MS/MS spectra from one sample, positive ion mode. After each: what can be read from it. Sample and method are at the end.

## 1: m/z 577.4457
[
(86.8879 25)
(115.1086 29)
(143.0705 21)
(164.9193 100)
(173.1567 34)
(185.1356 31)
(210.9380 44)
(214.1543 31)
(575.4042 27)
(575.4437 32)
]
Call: Ion formula probably C35H61O6+. Some main peaks are unassigned, so the spectrum may be mixed. Observed at 9.0 min.

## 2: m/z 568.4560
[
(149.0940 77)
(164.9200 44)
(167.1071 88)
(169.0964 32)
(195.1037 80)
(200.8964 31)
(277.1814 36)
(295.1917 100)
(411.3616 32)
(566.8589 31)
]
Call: Not annotated. Observed at 9.1 min.

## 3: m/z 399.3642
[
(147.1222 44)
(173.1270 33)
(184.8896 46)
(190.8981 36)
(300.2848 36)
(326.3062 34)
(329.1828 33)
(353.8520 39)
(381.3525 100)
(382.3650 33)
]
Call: Precursor loses H2O to 381.3525. Observed at 9.1 min.

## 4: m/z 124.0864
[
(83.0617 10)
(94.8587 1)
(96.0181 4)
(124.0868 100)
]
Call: The ion is C6H10N3+. May be an in-source fragment. Observed at 9.2 min.

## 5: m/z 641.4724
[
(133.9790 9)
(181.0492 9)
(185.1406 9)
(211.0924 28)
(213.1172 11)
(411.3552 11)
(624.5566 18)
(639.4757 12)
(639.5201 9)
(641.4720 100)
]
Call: No annotation. Observed at 9.2 min.

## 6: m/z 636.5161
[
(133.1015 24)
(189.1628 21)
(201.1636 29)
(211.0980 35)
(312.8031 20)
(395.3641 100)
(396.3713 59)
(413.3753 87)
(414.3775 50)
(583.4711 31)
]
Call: Ion formula probably C38H70NO6+. A better scan would help confirm this. Observed at 9.2 min.

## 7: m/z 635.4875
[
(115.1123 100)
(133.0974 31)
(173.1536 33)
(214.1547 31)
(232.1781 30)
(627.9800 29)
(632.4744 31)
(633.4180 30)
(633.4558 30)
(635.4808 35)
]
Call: Small ions: 115.1123 C7H15O+. Observed at 9.3 min.

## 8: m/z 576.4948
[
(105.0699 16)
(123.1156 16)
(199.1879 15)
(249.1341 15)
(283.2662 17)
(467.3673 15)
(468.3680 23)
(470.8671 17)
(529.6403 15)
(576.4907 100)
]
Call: Ion formula probably C34H67NNaO4+. Another ion of the same compound would help confirm this. Some main peaks are unassigned, so the spectrum may be mixed. Observed at 9.4 min.

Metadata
Study organism: Homo sapiens
Mass spectrometer: maXis
Preparation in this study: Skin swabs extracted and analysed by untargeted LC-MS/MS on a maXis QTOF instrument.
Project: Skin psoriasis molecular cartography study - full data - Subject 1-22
